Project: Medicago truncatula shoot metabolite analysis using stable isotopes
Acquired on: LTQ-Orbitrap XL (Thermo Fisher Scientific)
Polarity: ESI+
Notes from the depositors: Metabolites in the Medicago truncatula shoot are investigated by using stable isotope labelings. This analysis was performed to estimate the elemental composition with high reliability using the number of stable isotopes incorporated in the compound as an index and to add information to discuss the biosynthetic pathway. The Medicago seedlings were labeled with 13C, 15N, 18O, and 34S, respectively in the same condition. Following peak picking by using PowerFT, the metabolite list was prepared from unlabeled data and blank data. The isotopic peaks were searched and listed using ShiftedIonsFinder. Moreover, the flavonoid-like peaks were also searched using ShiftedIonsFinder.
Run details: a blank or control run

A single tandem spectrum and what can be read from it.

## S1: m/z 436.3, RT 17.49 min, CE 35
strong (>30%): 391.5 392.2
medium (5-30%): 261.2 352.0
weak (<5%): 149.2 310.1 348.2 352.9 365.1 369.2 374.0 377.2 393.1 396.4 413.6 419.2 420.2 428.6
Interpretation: Tentative composition C26H46NO4+. The call may need more than this one scan.
